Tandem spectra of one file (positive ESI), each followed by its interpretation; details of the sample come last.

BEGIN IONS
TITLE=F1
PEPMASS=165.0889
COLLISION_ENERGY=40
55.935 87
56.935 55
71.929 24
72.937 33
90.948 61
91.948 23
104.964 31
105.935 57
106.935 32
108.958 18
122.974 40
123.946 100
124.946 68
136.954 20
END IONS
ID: Ion formula probably C8H14NaO2+. Another ion of the same compound would help confirm this. Some main peaks are unassigned, so the spectrum may be mixed. The spectrum may be mixed. Retention time: 4.4 min.

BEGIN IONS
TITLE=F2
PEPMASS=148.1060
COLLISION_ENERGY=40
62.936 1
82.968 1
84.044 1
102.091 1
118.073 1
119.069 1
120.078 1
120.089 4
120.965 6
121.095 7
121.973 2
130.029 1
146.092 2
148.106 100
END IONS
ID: Precursor loses HCN to 121.095. Retention time: 3.2 min.

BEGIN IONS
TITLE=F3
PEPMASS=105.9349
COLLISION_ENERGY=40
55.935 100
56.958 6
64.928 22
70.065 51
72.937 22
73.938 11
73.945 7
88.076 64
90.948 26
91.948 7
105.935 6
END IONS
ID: Likely inorganic or metal-containing ion. (p = 0.80). Retention time: 4.1 min.

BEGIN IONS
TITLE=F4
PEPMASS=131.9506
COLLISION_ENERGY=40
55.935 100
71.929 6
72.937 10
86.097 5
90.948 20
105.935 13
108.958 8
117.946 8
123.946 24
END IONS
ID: Likely inorganic or metal-containing ion. (p = 0.80). Retention time: 4.7 min.

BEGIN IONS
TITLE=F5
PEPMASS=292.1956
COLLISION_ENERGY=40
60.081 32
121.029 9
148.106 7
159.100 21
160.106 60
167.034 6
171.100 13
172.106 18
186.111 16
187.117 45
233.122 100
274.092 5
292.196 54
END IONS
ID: Precursor loses C3H9N to 233.122. Retention time: 4.0 min.

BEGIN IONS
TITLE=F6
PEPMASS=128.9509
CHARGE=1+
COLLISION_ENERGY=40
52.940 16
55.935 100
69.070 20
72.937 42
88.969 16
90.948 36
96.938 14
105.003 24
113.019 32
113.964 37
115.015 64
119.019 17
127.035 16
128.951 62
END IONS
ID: Likely inorganic or metal-containing ion. (p = 0.80) The spectrum may be mixed. Retention time: 4.6 min.

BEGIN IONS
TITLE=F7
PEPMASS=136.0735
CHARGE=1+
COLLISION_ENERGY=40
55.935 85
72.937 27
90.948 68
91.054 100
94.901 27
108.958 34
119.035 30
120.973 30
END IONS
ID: The ion is C6H11NNaO+. Another ion of the same compound would help confirm this. Retention time: 3.6 min.

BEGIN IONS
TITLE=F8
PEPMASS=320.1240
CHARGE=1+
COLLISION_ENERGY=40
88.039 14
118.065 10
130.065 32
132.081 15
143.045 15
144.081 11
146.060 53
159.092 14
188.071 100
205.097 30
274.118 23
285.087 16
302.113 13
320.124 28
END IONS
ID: Precursor loses H2O to 302.113, H2O + NH3 to 285.087, CH2O2 to 274.118. Fragment formulas: 205.097 C11H13N2O2+, 188.071 C11H10NO2+, 146.060 C9H8NO+, 130.065 C9H8N+. Tentatively aspartyltryptophan, NC(CC(=O)O)C(=O)NC(Cc1c[nH]c2ccccc12)C(=O)O or a related isomer (C15H17N3O5, [M+H]+). Class: Carboxylic acids and derivatives. (p = 0.60). Retention time: 3.8 min.
Candidates for C15H17N3O5 [M+H]+, with the chance of each: aspartyltryptophan, NC(CC(=O)O)C(=O)NC(Cc1c[nH]c2ccccc12)C(=O)O: 60% | NC(CC(=O)NC(Cc1c[nH]c2ccccc12)C(=O)O)C(=O)O: 4% | none of these: 36%

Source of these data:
Source: Mus musculus
MS platform: Thermo Q Exactive HF hybrid Orbitrap
This injection: material: brown adipose tissue; treatment: room temperature control 23 C; genotype: wild type; method: positive mode, BEH C18; time: 2 days
Project: Paracrine stimulation of brown adipose tissue vascularization by adipocyte O-GlcNAc signaling
